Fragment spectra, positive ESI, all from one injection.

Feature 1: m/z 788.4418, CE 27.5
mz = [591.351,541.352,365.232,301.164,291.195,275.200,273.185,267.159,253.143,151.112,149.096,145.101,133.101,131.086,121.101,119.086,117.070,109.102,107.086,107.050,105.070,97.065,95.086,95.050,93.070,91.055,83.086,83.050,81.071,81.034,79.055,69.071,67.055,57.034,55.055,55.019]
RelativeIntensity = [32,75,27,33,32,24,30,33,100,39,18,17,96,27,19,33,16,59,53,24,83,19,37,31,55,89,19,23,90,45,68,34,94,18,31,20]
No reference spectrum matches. Formula: undetermined. Fragments with one fitting formula: 133.101 C10H13+, 91.055 C7H7+, 81.071 C6H9+.

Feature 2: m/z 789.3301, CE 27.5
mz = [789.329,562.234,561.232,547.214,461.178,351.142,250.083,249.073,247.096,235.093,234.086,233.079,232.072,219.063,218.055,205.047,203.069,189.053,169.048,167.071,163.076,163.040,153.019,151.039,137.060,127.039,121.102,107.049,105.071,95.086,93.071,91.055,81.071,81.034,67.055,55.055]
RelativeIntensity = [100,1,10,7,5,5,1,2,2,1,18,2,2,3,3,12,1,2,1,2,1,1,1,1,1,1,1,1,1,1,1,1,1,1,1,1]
Main product ions: 561.232 C27H38NaO11+, 547.214 C26H36NaO11+, 205.047 C9H10NaO4+. Tentative composition C38H54NaO16+.

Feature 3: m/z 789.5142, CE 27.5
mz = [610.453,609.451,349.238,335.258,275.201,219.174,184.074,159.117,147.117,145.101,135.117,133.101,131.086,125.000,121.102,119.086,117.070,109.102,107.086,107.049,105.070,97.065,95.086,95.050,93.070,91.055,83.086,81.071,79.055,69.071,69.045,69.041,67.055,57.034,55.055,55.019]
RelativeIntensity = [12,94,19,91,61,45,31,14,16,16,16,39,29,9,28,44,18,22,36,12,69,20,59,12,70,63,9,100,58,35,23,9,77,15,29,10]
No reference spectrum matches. Formula: undetermined. Neutral losses: C6H12O6 to 609.451. Fragments with one fitting formula: 105.070 C8H9+, 93.070 C7H9+, 81.071 C6H9+.

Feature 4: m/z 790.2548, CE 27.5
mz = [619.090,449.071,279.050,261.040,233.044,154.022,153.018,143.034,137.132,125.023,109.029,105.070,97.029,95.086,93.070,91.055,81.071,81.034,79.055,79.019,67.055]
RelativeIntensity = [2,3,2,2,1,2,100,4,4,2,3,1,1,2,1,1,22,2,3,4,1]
Tentative composition C37H44NO18+.

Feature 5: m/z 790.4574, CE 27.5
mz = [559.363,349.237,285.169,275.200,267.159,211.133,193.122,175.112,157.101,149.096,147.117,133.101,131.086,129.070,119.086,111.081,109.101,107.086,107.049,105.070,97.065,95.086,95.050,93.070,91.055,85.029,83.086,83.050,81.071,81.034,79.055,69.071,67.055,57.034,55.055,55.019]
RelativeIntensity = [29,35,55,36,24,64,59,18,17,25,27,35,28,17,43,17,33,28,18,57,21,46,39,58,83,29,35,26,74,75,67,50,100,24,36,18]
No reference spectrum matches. Formula: undetermined. Fragments with one fitting formula: 91.055 C7H7+, 81.071 C6H9+, 81.034 C5H5O+.

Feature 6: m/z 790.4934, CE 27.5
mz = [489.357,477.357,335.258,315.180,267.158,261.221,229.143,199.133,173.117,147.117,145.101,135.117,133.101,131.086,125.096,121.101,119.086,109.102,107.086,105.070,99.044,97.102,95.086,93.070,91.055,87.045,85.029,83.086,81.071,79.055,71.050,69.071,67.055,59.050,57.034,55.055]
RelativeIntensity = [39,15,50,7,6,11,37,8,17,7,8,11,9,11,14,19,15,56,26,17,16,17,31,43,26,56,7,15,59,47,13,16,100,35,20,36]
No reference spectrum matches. Formula: undetermined. Fragments with one fitting formula: 109.102 C8H13+, 87.045 C4H7O2+, 81.071 C6H9+.

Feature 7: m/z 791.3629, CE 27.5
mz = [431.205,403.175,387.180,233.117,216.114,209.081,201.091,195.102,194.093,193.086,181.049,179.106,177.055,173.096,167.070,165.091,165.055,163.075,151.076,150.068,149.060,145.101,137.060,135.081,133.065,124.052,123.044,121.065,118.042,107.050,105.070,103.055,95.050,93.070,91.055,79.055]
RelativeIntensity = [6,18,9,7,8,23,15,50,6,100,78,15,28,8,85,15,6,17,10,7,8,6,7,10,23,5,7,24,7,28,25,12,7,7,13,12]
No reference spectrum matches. Formula: undetermined. Fragments with one fitting formula: 121.065 C8H9O+, 107.050 C7H7O+, 105.070 C8H9+.

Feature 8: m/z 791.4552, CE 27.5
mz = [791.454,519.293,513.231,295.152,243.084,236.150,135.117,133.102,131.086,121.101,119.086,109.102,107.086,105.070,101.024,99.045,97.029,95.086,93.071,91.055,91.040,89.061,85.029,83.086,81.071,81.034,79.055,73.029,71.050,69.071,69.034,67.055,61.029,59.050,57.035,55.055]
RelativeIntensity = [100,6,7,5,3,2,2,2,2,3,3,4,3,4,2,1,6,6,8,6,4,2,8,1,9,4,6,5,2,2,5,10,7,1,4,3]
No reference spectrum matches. Formula: undetermined. Fragments with one fitting formula: 97.029 C5H5O2+, 93.071 C7H9+, 85.029 C4H5O2+.

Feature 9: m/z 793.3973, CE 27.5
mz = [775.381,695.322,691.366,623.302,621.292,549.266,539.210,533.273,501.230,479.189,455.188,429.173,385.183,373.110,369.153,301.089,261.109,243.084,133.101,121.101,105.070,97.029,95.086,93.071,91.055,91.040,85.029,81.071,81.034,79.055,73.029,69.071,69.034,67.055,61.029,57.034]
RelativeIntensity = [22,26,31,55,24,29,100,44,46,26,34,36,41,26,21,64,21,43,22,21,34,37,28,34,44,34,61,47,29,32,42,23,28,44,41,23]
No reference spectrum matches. Formula: undetermined. Fragments with one fitting formula: 91.055 C7H7+, 85.029 C4H5O2+, 81.071 C6H9+.

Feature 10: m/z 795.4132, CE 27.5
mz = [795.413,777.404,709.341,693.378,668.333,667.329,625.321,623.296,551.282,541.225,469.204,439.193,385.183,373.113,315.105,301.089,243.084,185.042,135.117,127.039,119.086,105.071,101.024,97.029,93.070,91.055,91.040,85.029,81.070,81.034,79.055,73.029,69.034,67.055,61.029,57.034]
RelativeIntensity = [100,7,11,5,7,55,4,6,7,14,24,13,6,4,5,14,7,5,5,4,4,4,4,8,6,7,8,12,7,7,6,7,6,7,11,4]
Likely formula C39H64O15 ([M+Na]+, ion C39H64NaO15+).

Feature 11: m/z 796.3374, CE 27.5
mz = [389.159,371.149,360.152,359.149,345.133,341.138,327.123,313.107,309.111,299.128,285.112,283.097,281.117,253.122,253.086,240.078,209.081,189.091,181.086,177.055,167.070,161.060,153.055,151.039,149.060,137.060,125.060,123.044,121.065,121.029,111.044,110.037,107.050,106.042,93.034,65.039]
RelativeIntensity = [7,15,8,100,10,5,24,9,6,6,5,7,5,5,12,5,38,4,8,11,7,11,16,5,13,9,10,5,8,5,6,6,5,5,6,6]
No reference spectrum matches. Formula: undetermined. Fragments with one fitting formula: 153.055 C8H9O3+, 125.060 C7H9O2+, 121.065 C8H9O+.

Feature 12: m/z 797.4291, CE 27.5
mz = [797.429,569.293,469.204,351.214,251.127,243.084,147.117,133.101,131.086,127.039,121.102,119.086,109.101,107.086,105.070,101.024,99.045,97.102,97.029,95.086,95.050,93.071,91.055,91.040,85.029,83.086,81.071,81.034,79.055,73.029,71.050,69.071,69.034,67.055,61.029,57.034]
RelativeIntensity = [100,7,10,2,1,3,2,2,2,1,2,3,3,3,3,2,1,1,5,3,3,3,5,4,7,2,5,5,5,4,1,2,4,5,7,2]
Main product ions: 569.293 C27H46NaO11+, 469.204 C21H34NaO10+, 85.029 C4H5O2+, 81.071 C6H9+, 67.055 C5H7+, 61.029 C2H5O2+. Tentative composition C39H66NaO15+.

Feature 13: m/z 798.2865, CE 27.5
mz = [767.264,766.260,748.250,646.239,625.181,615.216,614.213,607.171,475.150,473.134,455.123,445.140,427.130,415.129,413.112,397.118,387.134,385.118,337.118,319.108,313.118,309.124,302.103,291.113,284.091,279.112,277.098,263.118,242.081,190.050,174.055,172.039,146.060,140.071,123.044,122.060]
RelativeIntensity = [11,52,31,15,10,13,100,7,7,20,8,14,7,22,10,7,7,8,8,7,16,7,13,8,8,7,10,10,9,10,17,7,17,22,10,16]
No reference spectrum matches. Formula: undetermined. Neutral losses: CH4O to 766.260. Fragments with one fitting formula: 140.071 C7H10NO2+, 123.044 C7H7O2+, 122.060 C7H8NO+.

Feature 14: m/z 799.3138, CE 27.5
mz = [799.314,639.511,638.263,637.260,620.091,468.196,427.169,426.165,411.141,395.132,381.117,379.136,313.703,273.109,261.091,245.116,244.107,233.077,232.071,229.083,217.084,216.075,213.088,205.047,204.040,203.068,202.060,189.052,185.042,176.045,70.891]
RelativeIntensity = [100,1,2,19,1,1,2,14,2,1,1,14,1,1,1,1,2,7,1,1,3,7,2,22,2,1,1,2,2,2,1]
Peaks explained: 379.136 C17H24NaO8+, 205.047 C9H10NaO4+. Tentative composition C39H52NaO16+.

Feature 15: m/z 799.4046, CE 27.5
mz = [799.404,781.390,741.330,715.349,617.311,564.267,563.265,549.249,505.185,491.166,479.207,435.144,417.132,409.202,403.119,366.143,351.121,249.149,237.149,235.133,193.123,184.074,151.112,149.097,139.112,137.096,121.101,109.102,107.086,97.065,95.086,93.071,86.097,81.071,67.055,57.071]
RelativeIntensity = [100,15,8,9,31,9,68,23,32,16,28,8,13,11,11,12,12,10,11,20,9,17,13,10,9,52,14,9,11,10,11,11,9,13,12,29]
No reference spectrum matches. Formula: undetermined. Fragments with one fitting formula: 151.112 C10H15O+, 137.096 C9H13O+, 121.101 C9H13+.

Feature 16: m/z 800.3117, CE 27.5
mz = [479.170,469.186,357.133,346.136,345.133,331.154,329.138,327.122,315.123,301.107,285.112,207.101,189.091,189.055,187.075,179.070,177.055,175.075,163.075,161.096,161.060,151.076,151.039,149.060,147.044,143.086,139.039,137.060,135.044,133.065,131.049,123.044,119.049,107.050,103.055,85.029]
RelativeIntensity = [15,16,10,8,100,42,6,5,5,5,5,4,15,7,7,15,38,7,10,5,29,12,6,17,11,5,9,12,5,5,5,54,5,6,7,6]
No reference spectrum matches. Formula: undetermined. Fragments with one fitting formula: 139.039 C7H7O3+, 123.044 C7H7O2+, 103.055 C8H7+.

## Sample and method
Species named by the depositors: Callistemon rigidus
Acquired on: Q Exactive
Project: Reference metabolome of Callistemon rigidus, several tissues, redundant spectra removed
